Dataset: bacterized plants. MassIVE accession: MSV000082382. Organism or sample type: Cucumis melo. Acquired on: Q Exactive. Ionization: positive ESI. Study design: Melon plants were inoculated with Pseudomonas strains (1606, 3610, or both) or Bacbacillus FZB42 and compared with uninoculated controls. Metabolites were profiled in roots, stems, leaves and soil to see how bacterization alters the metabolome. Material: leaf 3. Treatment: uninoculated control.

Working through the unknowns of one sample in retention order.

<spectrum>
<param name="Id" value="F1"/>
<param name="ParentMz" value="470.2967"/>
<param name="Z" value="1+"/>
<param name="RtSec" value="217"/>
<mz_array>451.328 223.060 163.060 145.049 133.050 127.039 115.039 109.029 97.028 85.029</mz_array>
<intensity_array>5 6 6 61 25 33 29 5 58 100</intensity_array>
<ann>"" "C11H11O5+" "C6H11O5+" "C6H9O4+" "C5H9O4+" "C6H7O3+" "C5H7O3+" "C6H5O2+" "C5H5O2+" "C4H5O2+"</ann>
</spectrum>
Ion C21H44NO10+, likely [M+NH4]+ of C21H40O10; structure open. Estimated probability 0.86.

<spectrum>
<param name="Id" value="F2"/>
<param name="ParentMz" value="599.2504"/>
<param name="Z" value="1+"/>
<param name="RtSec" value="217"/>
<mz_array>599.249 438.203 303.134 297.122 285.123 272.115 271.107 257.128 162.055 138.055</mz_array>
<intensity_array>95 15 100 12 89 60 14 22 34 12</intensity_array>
<ann>"C33H35N4O7+ precursor" "C24H28N3O5+ (C9H7NO2 lost)" "C16H19N2O4+" "C14H19NO6+•" "C16H17N2O3+" "C15H16N2O3+•" "C15H15N2O3+" "C15H17N2O2+" "C9H8NO2+" "C7H8NO2+"</ann>
</spectrum>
Ion C33H35N4O7+, likely [M+H]+ of C33H34N4O7; structure open. Estimated probability 0.86.
Candidates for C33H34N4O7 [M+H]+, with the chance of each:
- C=CC1=C(C)C(=Cc2[nH]c(C=C3N=C(C=C4NC(=O)C(C)=C4C4CO4)C(C)=C3CCC(=O)O)c(CCC(=O)O)c2C)NC1=O (in silico) (0.06)
- C=CC1=C(C)C(=Cc2[nH]c(C(=O)c3[nH]c(C=C4NC(=O)C(C)=C4CCC(=O)O)c(CCC(=O)O)c3C)c(C)c2C=C)NC1=O (0.03)
- C=CC1=C(C)C(=Cc2[nH]c(C(=O)c3[nH]c(C=C4NC(=O)C(C)=C4C=C)c(C)c3CCC(=O)O)c(CCC(=O)O)c2C)NC1=O (0.03)
- other (0.88)

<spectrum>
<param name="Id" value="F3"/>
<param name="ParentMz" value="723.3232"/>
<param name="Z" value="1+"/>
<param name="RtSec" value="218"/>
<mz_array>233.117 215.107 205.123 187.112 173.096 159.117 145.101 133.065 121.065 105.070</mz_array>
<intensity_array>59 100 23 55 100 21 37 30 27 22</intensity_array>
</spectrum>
Tentative formulas, best first: C36H51O15+ (100% of fragment height). The first would be C36H50O15 as [M+H]+. Under C36H51O15+: fragments: 233.117 C14H17O3+, 215.107 C14H15O2+, 205.123 C13H17O2+, 187.112 C13H15O+, 173.096 C12H13O+, 159.117 C12H15+, 145.101 C11H13+, 133.065 C9H9O+, 121.065 C8H9O+, 105.070 C8H9+.

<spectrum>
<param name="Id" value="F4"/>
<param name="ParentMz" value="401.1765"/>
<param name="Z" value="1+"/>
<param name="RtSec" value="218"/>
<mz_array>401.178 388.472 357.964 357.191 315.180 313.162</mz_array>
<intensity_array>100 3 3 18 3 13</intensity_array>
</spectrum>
Best ion formula, uncertain: C17H30NaO9+. This ion alone may not settle the call.

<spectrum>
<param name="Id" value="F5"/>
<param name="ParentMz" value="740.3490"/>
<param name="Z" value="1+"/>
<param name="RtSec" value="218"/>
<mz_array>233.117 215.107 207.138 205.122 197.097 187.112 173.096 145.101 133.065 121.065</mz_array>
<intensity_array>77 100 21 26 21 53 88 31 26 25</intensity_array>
<ann>"C14H17O3+" "C14H15O2+" "C13H19O2+" "C13H17O2+" "C14H13O+" "C13H15O+" "C12H13O+" "C11H13+" "C9H9O+" "C8H9O+"</ann>
</spectrum>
Best ion formula, uncertain: C36H54NO15+. Estimated probability 0.64.

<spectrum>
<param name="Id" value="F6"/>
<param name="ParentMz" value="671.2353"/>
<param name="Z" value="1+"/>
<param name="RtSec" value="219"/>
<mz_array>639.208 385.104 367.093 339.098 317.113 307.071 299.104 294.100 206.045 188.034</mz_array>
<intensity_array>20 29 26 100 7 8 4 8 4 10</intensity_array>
<ann>"C34H31N4O9+ (CH4O lost)" "C19H17N2O7+" "C19H15N2O6+" "C18H15N2O5+" "C16H17N2O5+" "C17H11N2O4+" "C16H15N2O4+" "" "C10H8NO4+" "C10H6NO3+"</ann>
</spectrum>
Best ion formula, uncertain: C35H35N4O10+. Estimated probability 0.70.

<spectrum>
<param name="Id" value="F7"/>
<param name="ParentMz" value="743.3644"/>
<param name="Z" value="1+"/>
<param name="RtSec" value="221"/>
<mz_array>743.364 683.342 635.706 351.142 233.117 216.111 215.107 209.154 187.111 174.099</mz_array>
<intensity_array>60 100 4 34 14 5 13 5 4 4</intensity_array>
<ann>"C38H56NaO13+ precursor" "C36H52NaO11+ (C2H4O2 lost)" "" "C16H24NaO7+" "C14H17O3+" "" "C14H15O2+" "C13H21O2+" "C13H15O+" ""</ann>
</spectrum>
[M+Na]+ of C38H56O13; a weak lead is Cucurbitacin B 2-O-beta-D-glucoside, CC(=O)OC(C)(C)C=CC(=O)C(C)(O)C1C(O)CC2(C)C3CC=C4C(CC(OC5OC(CO)C(O)C(O)C5O)C(=O)C4(C)C)C3(C)C(=O)CC12C or something close to it. Estimated probability 0.57.
Candidates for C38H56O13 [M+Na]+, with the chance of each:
- Cucurbitacin B 2-O-beta-D-glucoside, CC(=O)OC(C)(C)C=CC(=O)C(C)(O)C1C(O)CC2(C)C3CC=C4C(CC(OC5OC(CO)C(O)C(O)C5O)C(=O)C4(C)C)C3(C)C(=O)CC12C (0.57)
- other (0.43)

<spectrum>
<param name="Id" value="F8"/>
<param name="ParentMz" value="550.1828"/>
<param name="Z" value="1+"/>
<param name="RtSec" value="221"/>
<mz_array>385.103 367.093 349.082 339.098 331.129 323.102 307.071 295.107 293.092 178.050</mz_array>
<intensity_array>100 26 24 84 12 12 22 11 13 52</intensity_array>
<ann>"C19H17N2O7+ (C9H11NO2 lost)" "C19H15N2O6+ (C9H13NO3 lost)" "C19H13N2O5+" "C18H15N2O5+" "C17H19N2O5+" "C18H15N2O4+" "C17H11N2O4+" "C17H15N2O3+" "C17H13N2O3+" "C9H8NO3+"</ann>
</spectrum>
Ion C28H28N3O9+, likely [M+H]+ of C28H27N3O9; structure open. Estimated probability 0.79.

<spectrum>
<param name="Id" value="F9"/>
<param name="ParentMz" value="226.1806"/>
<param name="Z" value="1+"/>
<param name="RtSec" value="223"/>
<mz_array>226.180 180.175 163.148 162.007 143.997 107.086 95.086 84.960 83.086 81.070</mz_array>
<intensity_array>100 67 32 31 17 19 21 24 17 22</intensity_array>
<ann>"C13H24NO2+ precursor" "C12H22N+ (CH2O2 lost)" "C12H19+ (CH5NO2 lost)" "" "" "C8H11+ (C5H13NO2 lost)" "C7H11+ (C6H13NO2 lost)" "" "C6H11+ (C7H13NO2 lost)" "C6H9+ (C7H15NO2 lost)"</ann>
</spectrum>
Best ion formula, uncertain: C13H24NO2+. Estimated probability 0.80.

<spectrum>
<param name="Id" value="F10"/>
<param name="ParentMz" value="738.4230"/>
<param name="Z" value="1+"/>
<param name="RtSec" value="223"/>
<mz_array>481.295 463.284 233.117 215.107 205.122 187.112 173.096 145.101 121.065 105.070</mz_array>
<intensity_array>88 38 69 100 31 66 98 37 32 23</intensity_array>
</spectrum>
By mass alone: 145.101 C11H13+, 121.065 C8H9O+, 105.070 C8H9+. Tentative formulas, best first: C42H60NO10+ (100% of fragment height).

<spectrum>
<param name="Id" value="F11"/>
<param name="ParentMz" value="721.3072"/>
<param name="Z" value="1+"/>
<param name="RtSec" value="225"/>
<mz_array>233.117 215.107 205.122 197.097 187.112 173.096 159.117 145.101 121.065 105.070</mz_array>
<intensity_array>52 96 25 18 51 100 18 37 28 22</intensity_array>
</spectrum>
Tentative formulas, best first: C36H49O15+ (91% of fragment height). The first would be C36H48O15 as [M+H]+. Under C36H49O15+: peaks explained: 233.117 C14H17O3+, 215.107 C14H15O2+, 205.122 C13H17O2+, 197.097 C14H13O+, 187.112 C13H15O+, 173.096 C12H13O+, 159.117 C12H15+, 145.101 C11H13+, 121.065 C8H9O+, 105.070 C8H9+.

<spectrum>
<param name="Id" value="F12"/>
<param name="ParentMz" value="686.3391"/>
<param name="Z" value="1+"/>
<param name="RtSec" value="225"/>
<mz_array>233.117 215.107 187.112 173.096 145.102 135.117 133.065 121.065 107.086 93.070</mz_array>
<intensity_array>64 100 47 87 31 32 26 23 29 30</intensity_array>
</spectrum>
Tentative formulas, best first: C33H52NO14+ (98% of fragment height). The first would be C33H48O14 as [M+NH4]+. Under C33H52NO14+: assigned ions: 233.117 C14H17O3+, 215.107 C14H15O2+, 187.112 C13H15O+, 173.096 C12H13O+, 145.102 C11H13+, 135.117 C10H15+, 133.065 C9H9O+, 121.065 C8H9O+, 107.086 C8H11+, 93.070 C7H9+.

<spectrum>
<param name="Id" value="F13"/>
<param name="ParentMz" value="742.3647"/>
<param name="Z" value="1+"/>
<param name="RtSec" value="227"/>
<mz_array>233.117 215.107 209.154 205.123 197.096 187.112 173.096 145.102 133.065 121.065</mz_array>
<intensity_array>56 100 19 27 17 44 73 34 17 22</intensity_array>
<ann>"C14H17O3+" "C14H15O2+" "C13H21O2+" "C13H17O2+" "C14H13O+" "C13H15O+" "C12H13O+" "C11H13+" "C9H9O+" "C8H9O+"</ann>
</spectrum>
Ion C36H56NO15+, likely [M+NH4]+ of C36H52O15; structure open. Estimated probability 0.76.

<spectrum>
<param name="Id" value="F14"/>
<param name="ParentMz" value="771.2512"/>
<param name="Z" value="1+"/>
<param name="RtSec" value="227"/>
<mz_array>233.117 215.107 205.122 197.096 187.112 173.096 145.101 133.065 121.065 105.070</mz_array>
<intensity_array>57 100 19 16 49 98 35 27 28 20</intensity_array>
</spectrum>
By mass alone: 145.101 C11H13+, 121.065 C8H9O+, 105.070 C8H9+.

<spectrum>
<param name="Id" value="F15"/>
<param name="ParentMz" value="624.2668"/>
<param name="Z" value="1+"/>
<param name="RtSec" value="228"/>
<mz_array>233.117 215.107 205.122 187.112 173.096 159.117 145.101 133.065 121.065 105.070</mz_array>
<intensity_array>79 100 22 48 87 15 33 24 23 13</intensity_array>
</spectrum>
Tentative formulas, best first: C30H42NO13+ (98% of fragment height). The first would be C30H38O13 as [M+NH4]+. Under C30H42NO13+: main product ions: 233.117 C14H17O3+, 215.107 C14H15O2+, 205.122 C13H17O2+, 187.112 C13H15O+, 173.096 C12H13O+, 159.117 C12H15+, 145.101 C11H13+, 133.065 C9H9O+, 121.065 C8H9O+, 105.070 C8H9+.

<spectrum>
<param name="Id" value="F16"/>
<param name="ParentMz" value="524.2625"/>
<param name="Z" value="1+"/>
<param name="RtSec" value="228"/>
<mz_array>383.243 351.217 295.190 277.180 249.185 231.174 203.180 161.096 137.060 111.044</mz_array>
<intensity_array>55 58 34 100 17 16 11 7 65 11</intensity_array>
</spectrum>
Mass differences fit C2H8NO4P to 383.243. By mass alone: 111.044 C6H7O2+. Tentative formulas, best first: C23H43NO10P+ (97% of fragment height); C28H39NNaO7+ (97% of fragment height).

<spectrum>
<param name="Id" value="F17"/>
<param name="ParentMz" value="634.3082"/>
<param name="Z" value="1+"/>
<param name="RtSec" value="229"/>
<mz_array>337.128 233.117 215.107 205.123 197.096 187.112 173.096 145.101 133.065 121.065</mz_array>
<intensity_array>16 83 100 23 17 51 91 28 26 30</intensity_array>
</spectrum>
Tentative formulas, best first: C29H48NO14+ (97% of fragment height). The first would be C29H44O14 as [M+NH4]+. Under C29H48NO14+: peaks explained: 337.128 C17H21O7+, 233.117 C14H17O3+, 215.107 C14H15O2+, 205.123 C13H17O2+, 197.096 C14H13O+, 187.112 C13H15O+, 173.096 C12H13O+, 145.101 C11H13+, 133.065 C9H9O+, 121.065 C8H9O+.

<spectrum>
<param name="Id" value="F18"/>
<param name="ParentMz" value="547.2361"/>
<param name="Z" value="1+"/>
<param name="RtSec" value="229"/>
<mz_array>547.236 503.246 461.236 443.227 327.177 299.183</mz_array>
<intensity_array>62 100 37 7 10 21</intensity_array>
<ann>"C23H40NaO13+ precursor" "C22H40NaO11+ (CO2 lost)" "C20H38NaO10+ (C3H2O3 lost)" "" "C15H28NaO6+" "C14H28NaO5+"</ann>
</spectrum>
Best ion formula, uncertain: C23H40NaO13+. Estimated probability 0.59.

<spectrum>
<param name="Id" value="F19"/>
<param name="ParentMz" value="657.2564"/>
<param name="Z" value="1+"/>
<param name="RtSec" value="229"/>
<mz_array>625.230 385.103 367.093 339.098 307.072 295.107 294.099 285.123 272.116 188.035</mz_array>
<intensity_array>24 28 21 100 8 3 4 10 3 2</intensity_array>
<ann>"C34H33N4O8+ (CH4O lost)" "C19H17N2O7+" "C19H15N2O6+" "C18H15N2O5+" "C17H11N2O4+" "" "" "C16H17N2O3+" "" ""</ann>
</spectrum>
Best ion formula, uncertain: C35H37N4O9+. Estimated probability 0.77.

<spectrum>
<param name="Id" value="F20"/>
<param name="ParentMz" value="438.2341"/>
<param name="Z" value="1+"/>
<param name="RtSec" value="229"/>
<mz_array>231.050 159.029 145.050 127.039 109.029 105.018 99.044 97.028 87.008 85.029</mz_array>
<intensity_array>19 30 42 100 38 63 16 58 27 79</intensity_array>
<ann>"C9H11O7+" "C6H7O5+" "C6H9O4+" "C6H7O3+" "C6H5O2+" "C3H5O4+" "C5H7O2+" "C5H5O2+" "C3H3O3+" "C4H5O2+"</ann>
</spectrum>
Best ion formula, uncertain: C19H36NO10+. Estimated probability 0.75.

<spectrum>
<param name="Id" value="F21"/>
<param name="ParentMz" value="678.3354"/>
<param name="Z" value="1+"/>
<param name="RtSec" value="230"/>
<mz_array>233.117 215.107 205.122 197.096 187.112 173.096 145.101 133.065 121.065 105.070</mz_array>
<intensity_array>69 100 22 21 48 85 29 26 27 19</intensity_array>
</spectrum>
Tentative formulas, best first: C31H52NO15+ (97% of fragment height). The first would be C31H48O15 as [M+NH4]+. Under C31H52NO15+: main product ions: 233.117 C14H17O3+, 215.107 C14H15O2+, 205.122 C13H17O2+, 197.096 C14H13O+, 187.112 C13H15O+, 173.096 C12H13O+, 145.101 C11H13+, 133.065 C9H9O+, 121.065 C8H9O+, 105.070 C8H9+.

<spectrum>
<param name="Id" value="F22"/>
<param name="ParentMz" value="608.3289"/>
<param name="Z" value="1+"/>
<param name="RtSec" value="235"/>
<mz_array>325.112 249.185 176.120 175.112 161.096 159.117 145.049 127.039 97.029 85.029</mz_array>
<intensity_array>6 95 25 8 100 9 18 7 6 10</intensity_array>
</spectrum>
Tentative formulas, best first: C28H50NO13+ (94% of fragment height). The first would be C28H46O13 as [M+NH4]+. Under C28H50NO13+: assigned ions: 325.112 C12H21O10+, 249.185 C16H25O2+, 175.112 C12H15O+, 161.096 C11H13O+, 159.117 C12H15+, 145.049 C6H9O4+, 127.039 C6H7O3+, 97.029 C5H5O2+, 85.029 C4H5O2+.

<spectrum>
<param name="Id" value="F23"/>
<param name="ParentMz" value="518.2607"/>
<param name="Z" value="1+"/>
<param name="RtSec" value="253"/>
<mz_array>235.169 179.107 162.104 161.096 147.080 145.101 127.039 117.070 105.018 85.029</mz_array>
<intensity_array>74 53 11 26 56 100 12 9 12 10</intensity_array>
<ann>"C15H23O2+" "C11H15O2+" "C11H14O+•" "C11H13O+" "C10H11O+" "C11H13+" "C6H7O3+" "C9H9+" "C3H5O4+" "C4H5O2+"</ann>
</spectrum>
Ion C24H40NO11+, likely [M+NH4]+ of C24H36O11; structure open. Estimated probability 0.81.

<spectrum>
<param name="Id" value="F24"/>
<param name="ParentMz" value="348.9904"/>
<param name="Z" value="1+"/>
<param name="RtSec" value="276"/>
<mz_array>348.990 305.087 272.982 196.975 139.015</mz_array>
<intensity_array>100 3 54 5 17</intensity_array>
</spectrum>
[M+Na]+ of C9H18Cl3O4P; probably Tris(1-chloro-2-propyl)phosphate, CC(CCl)OP(=O)(OC(C)CCl)OC(C)CCl or a near isomer. Class: Organic phosphoric acids and derivatives. Estimated probability 0.76.
Candidates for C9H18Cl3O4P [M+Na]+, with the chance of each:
- Tris(1-chloro-2-propyl)phosphate, CC(CCl)OP(=O)(OC(C)CCl)OC(C)CCl (0.48)
- Tris(3-chloropropyl) phosphate, O=P(OCCCCl)(OCCCCl)OCCCCl (0.07)
- bis(1-chloropropan-2-yl) 2-chloropropyl phosphate, CC(Cl)COP(=O)(OC(C)CCl)OC(C)CCl (0.06)
- Tris(2-chloropropyl) phosphate, CC(Cl)COP(=O)(OCC(C)Cl)OCC(C)Cl (0.06)
- other (0.33)

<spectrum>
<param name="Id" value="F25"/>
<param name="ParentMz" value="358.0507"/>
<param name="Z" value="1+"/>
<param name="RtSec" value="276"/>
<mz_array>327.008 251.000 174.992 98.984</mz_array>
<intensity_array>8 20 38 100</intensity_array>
<ann>"C9H19Cl3O4P+ (CH5N lost)" "" "" ""</ann>
</spectrum>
Best ion formula, uncertain: C10H24Cl3NO4P+. Class: Organic phosphoric acids and derivatives. Estimated probability 0.78.
Candidates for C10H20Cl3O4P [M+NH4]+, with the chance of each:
- CC(CCl)OP(=O)(OC(C)CCl)OC(C)CCCl (in silico) (0.06)
- O=P(OCCCCl)(OCCCCl)OCCCCCl (in silico) (0.05)
- CCC(Cl)COP(=O)(OCC(C)Cl)OCC(C)Cl (in silico) (0.05)
- other (0.84)

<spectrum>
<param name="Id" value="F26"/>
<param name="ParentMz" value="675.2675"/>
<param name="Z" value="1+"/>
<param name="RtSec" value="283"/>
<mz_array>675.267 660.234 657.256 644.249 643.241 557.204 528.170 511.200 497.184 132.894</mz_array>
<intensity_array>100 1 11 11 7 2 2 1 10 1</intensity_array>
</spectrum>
Mass differences fit H2O to 657.256, CH4O to 643.241. Tentative formulas, best first: C35H39N4O10+ (83% of fragment height).

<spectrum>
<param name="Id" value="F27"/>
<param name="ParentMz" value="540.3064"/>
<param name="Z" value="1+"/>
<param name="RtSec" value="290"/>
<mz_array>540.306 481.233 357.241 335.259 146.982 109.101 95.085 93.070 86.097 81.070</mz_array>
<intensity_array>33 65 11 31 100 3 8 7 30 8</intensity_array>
<ann>"C26H48NNaO7P+ precursor" "C23H39NaO7P+ (C3H9N lost)" "" "C21H35O3+" "C2H5NaO4P+" "" "C7H11+" "C7H9+" "C5H12N+" "C6H9+"</ann>
</spectrum>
A weak lead: LPC 18:3, C26H48NO7P, [M+Na]+. Estimated probability 0.64.

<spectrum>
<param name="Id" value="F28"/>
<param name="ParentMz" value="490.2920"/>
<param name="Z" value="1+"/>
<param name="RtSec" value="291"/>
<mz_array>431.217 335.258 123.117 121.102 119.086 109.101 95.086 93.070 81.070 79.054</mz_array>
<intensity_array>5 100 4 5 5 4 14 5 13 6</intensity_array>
<ann>"" "C21H35O3+ (C3H10NO4P lost)" "" "C9H13+" "C9H11+" "C8H13+" "C7H11+" "C7H9+" "C6H9+" "C6H7+"</ann>
</spectrum>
Best ion formula, uncertain: C24H45NO7P+. This scan alone may not settle the call. Estimated probability 0.82.

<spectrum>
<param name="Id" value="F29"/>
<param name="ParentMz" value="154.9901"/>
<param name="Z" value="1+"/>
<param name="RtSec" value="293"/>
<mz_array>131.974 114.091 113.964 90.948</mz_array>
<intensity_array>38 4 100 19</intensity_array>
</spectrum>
Likely inorganic or metal-containing ion. Estimated probability 0.80.

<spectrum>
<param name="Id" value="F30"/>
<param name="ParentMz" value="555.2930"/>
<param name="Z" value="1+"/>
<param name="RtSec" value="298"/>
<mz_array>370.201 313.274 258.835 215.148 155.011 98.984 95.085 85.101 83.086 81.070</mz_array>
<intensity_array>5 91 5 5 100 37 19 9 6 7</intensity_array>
<ann>"" "C19H37O3+" "" "" "C3H8O5P+" "H4O4P+" "C7H11+" "C6H13+" "C6H11+" "C6H9+"</ann>
</spectrum>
Probably LPI 16:0, C25H49O12P, as [M+H-H2O]+. Estimated probability 0.80.

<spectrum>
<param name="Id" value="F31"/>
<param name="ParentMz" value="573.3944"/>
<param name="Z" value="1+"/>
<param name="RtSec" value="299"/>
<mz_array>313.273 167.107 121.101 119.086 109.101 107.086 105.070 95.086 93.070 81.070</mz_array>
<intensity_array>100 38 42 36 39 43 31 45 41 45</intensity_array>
<ann>"C19H37O3+" "C10H15O2+" "C9H13+" "C9H11+" "C8H13+" "C8H11+" "C8H9+" "C7H11+" "C7H9+" "C6H9+"</ann>
</spectrum>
Best ion formula, uncertain: C38H53O4+. This ion alone may not settle the call. Estimated probability 0.51.

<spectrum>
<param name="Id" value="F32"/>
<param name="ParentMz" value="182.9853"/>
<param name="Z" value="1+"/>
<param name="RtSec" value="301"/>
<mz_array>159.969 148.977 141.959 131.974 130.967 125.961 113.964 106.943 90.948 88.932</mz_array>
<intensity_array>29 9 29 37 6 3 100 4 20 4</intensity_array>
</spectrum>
Likely inorganic or metal-containing ion. Estimated probability 0.80.

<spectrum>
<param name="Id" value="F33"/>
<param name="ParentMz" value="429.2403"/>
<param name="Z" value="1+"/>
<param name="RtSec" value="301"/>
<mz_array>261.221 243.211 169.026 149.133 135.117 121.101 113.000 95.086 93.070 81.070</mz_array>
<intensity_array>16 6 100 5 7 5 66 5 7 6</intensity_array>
<ann>"C18H29O+ (C4H9O5P lost)" "C18H27+ (C4H11O6P lost)" "C4H10O5P+" "C11H17+" "C10H15+" "C9H13+" "CH6O4P+" "C7H11+" "C7H9+" "C6H9+"</ann>
</spectrum>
Best ion formula, uncertain: C22H38O6P+. This ion alone may not settle the call. Estimated probability 0.68.

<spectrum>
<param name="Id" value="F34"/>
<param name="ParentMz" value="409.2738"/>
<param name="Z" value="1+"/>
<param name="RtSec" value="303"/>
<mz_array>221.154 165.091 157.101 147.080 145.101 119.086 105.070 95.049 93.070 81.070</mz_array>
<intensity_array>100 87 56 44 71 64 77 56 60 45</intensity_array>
<ann>"C14H21O2+ (C13H16O lost)" "C10H13O2+" "C12H13+" "C10H11O+" "C11H13+" "C9H11+" "C8H9+" "C6H7O+" "C7H9+" "C6H9+"</ann>
</spectrum>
Ion C27H37O3+, likely [M+H]+ of C27H36O3; structure open. Estimated probability 0.82.
Candidates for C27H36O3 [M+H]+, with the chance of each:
- Apo-10'-violaxanthal, CC(C=CC=O)=CC=CC=C(C)C=CC=C(C)C=CC12OC1(C)CC(O)CC2(C)C (0.23)
- CC(C=CC=O)=CC=CC=C(C)C=CC=C(C)C1C=C2C(C)(C)CC(O)CC2(C)O1 (in silico) (0.05)
- CC(=O)CCCC(C)(C)C(=O)C=CC(C)=CC=CC(C)=CC=CC=C(C)C=CC=O (0.03)
- other (0.69)
